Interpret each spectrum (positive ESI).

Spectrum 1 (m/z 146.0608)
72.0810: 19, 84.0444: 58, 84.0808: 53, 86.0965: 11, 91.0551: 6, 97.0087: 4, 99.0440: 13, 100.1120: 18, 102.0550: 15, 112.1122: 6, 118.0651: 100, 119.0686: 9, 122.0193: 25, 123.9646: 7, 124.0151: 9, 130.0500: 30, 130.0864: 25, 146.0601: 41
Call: Ion formula C9H8NO+; adduct and structure open. May be an in-source fragment. Much of the strong signal is not assigned to this ion. RT 1.0 min.

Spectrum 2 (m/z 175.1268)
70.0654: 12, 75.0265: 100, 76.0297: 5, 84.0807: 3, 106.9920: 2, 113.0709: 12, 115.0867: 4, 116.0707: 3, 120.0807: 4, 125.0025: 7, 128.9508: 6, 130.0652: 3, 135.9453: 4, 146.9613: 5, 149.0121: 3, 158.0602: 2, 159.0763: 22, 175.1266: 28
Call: Ion formula probably C8H19N2S+. Confidence 0.72. RT 1.1 min.
Annotated peaks: m/z 175.1266 C8H19N2S+ precursor; m/z 75.0265 C3H7S+; m/z 70.0654 C4H8N+

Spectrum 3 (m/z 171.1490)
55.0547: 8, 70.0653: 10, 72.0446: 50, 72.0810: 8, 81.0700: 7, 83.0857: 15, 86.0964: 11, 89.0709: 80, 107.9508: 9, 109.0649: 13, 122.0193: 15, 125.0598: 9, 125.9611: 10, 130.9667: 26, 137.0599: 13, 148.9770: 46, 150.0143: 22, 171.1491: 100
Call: [M+H]+ of C9H18N2O; a weak lead is 3-Cyclohexyl-1,1-dimethylurea, CN(C)C(=O)NC1CCCCC1 or something close to it. Confidence 0.61. RT 1.1 min.
Ranked candidates for C9H18N2O [M+H]+: 3-Cyclohexyl-1,1-dimethylurea, CN(C)C(=O)NC1CCCCC1 (38%); other (62%)
Annotated peaks: m/z 171.1491 C9H19N2O+ precursor; m/z 89.0709 C3H9N2O+; m/z 86.0964 C5H12N+; m/z 83.0857 C6H11+; m/z 81.0700 C6H9+; m/z 72.0810 C4H10N+; m/z 72.0446 C3H6NO+; m/z 70.0653 C4H8N+; m/z 55.0547 C4H7+

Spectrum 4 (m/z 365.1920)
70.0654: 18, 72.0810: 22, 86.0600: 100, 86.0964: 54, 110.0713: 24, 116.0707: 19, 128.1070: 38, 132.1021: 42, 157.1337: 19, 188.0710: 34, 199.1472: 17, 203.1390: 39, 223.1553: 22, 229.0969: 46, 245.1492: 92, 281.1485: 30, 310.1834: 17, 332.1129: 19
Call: C15H29N2O8+; most likely C15H28N2O8 as [M+H]+. No structure assigned. Likely class: Carboxylic acids and derivatives. A better scan would help confirm this. Confidence 0.86. RT 1.1 min.
Annotated peaks: m/z 281.1485 C14H21N2O4+; m/z 245.1492 C11H21N2O4+; m/z 223.1553 C10H23O5+; m/z 203.1390 C9H19N2O3+; m/z 188.0710 C11H10NO2+; m/z 157.1337 C8H17N2O+; m/z 132.1021 C6H14NO2+; m/z 128.1070 C7H14NO+; m/z 116.0707 C5H10NO2+; m/z 86.0964 C5H12N+; m/z 86.0600 C4H8NO+; m/z 72.0810 C4H10N+; m/z 70.0654 C4H8N+

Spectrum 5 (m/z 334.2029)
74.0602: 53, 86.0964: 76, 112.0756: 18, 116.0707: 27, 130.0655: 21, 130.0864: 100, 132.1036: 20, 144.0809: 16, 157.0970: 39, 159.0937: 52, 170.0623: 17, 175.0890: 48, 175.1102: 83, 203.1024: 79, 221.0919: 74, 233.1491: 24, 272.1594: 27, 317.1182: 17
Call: By mass alone: 144.0809 C10H10N+, 130.0655 C9H8N+, 116.0707 C5H10NO2+, 86.0964 C5H12N+, 74.0602 C3H8NO+. Commonly read as 130.0655 (indole methylene), 86.0964 (leucine or isoleucine immonium), though other structures fit. RT 1.1 min.

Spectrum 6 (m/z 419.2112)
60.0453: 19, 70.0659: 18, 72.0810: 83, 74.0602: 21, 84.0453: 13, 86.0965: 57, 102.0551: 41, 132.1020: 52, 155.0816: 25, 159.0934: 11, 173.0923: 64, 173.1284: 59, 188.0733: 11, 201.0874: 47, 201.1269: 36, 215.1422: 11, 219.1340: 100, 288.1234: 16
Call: Ion formula probably C17H31N4O8+. A better scan would help confirm this. Confidence 0.68. RT 1.1 min.
Annotated peaks: m/z 288.1234 C16H18NO4+; m/z 219.1340 C9H19N2O4+; m/z 215.1422 C15H19O+; m/z 201.1269 C14H17O+; m/z 201.0874 C8H13N2O4+; m/z 173.1284 C8H17N2O2+; m/z 173.0923 C7H13N2O3+; m/z 155.0816 C7H11N2O2+; m/z 132.1020 C6H14NO2+; m/z 102.0551 C4H8NO2+; m/z 86.0965 C5H12N+; m/z 84.0453 C4H6NO+; m/z 74.0602 C3H8NO+; m/z 72.0810 C4H10N+; m/z 70.0659 C4H8N+; m/z 60.0453 C2H6NO+

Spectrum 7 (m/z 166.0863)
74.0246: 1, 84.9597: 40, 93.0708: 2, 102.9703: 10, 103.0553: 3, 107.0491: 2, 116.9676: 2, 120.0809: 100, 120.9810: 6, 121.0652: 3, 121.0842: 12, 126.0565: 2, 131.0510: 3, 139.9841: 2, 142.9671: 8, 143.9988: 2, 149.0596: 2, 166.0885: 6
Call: [M+H]+ of C9H11NO2, probably Phenylalanine, NC(Cc1ccccc1)C(=O)O. Confidence 0.82. RT 1.1 min.
Ranked candidates for C9H11NO2 [M+H]+: Phenylalanine, NC(Cc1ccccc1)C(=O)O (82%); other (18%)
Annotated peaks: m/z 120.0809 C8H10N+ phenylalanine immonium

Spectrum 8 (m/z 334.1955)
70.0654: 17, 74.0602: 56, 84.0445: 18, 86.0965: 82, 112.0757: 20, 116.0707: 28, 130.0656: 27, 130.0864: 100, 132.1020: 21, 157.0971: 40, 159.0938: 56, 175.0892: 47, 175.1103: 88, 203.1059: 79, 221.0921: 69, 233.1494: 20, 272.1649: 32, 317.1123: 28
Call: [M+H]+ of C14H27N3O6; a weak lead is Thr-Thr-Leu, CC(C)CC(NC(=O)C(NC(=O)C(N)C(C)O)C(C)O)C(=O)O or something close to it. Confidence 0.51. RT 1.2 min.
Ranked candidates for C14H27N3O6 [M+H]+: Thr-Thr-Leu, CC(C)CC(NC(=O)C(NC(=O)C(N)C(C)O)C(C)O)C(=O)O (19%); Thr-Thr-Ile, CCC(C)C(NC(=O)C(NC(=O)C(N)C(C)O)C(C)O)C(=O)O (7%); other (74%)
Annotated peaks: m/z 233.1494 C10H21N2O4+; m/z 221.0921 C11H13N2O3+; m/z 203.1059 C13H15O2+; m/z 175.1103 C10H13N3+•; m/z 157.0971 C7H13N2O2+; m/z 132.1020 C6H14NO2+; m/z 130.0864 C6H12NO2+; m/z 130.0656 C9H8N+; m/z 116.0707 C5H10NO2+; m/z 112.0757 C6H10NO+; m/z 86.0965 C5H12N+; m/z 84.0445 C4H6NO+; m/z 74.0602 C3H8NO+; m/z 70.0654 C4H8N+

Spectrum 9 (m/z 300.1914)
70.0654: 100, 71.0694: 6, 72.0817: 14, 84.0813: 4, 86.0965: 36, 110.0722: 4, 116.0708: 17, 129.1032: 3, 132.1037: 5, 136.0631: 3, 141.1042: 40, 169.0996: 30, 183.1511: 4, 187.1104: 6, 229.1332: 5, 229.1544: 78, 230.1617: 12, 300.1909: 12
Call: [M+H]+ of C14H25N3O4; a weak lead is Ala-Pro-Ile, CCC(C)C(NC(=O)C1CCCN1C(=O)C(C)N)C(=O)O or something close to it. Confidence 0.51. RT 1.2 min.
Ranked candidates for C14H25N3O4 [M+H]+: Ala-Pro-Ile, CCC(C)C(NC(=O)C1CCCN1C(=O)C(C)N)C(=O)O (10%); Ala-Pro-Leu, CC(C)CC(NC(=O)C1CCCN1C(=O)C(C)N)C(=O)O (5%); other (85%)
Annotated peaks: m/z 300.1909 C14H26N3O4+ precursor; m/z 229.1544 C11H21N2O3+; m/z 229.1332 C14H17N2O+; m/z 116.0708 C5H10NO2+; m/z 86.0965 C5H12N+; m/z 84.0813 C5H10N+; m/z 72.0817 C4H10N+; m/z 70.0654 C4H8N+

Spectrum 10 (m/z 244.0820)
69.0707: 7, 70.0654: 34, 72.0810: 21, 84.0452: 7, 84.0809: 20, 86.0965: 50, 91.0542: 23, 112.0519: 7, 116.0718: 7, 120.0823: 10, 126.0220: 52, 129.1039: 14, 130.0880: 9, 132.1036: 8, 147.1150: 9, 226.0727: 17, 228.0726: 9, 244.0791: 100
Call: Neutral losses: H2O to 226.0727. By mass alone: 86.0965 C5H12N+, 84.0809 C5H10N+, 84.0452 C4H6NO+, 72.0810 C4H10N+, 70.0654 C4H8N+, 69.0707 C5H9+. Commonly read as 86.0965 (leucine or isoleucine immonium), 84.0809 (lysine or pipecolate immonium), 70.0654 (proline immonium), though other structures fit. RT 1.2 min.

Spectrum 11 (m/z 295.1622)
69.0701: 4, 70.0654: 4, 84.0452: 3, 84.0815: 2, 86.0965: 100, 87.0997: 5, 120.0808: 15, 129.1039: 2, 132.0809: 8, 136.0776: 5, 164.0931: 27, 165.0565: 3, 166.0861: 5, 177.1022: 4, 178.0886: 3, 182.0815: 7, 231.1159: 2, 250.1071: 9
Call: By mass alone: 86.0965 C5H12N+. Commonly read as 86.0965 (leucine or isoleucine immonium), though other structures fit. RT 1.2 min.

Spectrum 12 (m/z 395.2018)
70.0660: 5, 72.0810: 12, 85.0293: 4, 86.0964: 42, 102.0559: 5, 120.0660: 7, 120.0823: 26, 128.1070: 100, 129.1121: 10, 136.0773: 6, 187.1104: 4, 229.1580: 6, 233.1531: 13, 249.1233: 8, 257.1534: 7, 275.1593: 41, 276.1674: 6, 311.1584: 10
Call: Ion formula probably C16H31N2O9+. Confidence 0.64. RT 1.2 min.
Annotated peaks: m/z 311.1584 C15H23N2O5+; m/z 275.1593 C12H23N2O5+; m/z 249.1233 C13H17N2O3+; m/z 233.1531 C15H21O2+; m/z 187.1104 C13H15O+; m/z 128.1070 C7H14NO+; m/z 120.0660 C4H10NO3+; m/z 102.0559 C4H8NO2+; m/z 86.0964 C5H12N+; m/z 85.0293 C4H5O2+; m/z 72.0810 C4H10N+; m/z 70.0660 C4H8N+

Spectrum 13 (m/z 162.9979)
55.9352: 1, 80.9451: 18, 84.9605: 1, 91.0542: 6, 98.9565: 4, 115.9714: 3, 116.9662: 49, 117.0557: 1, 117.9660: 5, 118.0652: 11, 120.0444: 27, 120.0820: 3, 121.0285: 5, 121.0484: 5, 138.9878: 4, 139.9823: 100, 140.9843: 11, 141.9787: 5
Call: Likely inorganic or metal-containing ion. Confidence 0.80. RT 1.2 min.

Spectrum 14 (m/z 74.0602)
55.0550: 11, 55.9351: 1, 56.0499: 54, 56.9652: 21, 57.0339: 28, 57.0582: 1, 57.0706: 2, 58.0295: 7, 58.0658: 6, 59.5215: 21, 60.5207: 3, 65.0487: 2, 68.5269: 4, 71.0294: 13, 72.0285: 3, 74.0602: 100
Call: Ion formula C3H8NO+; adduct and structure open. May be an in-source fragment. Confidence 1.00. RT 1.2 min.
Annotated peaks: m/z 74.0602 C3H8NO+ precursor; m/z 58.0295 C2H4NO+; m/z 57.0339 C3H5O+; m/z 56.0499 C3H6N+

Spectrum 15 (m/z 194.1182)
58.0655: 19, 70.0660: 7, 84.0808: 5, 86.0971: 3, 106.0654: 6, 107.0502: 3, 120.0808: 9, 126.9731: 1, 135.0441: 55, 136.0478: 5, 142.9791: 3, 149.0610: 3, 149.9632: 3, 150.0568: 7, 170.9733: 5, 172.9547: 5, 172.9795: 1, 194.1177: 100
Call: C11H16NO2+; most likely C11H15NO2 as [M+H]+. No structure assigned. Confidence 0.82. RT 1.2 min.
Annotated peaks: m/z 194.1177 C11H16NO2+ precursor; m/z 135.0441 C8H7O2+; m/z 120.0808 C8H10N+; m/z 107.0502 C7H7O+; m/z 106.0654 C7H8N+; m/z 86.0971 C5H12N+; m/z 84.0808 C5H10N+; m/z 70.0660 C4H8N+; m/z 58.0655 C3H8N+

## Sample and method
Organism: Mus musculus
MS platform: Q-Exactive
Preparation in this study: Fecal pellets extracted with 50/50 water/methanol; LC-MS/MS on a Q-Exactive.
Time: collection 7
Genotype: LDLR knockout
Setting: In chamber
Treatment: intermittent hypoxia (IHH)
Latitude and longitude as deposited: 32.84 N, 117.26 W
Material: feces
Extract: 50/50 water/methanol
Cage: 5
Medium: high-fat diet
Dose: 6 weeks
Project: Mouse Fecal Metabolites
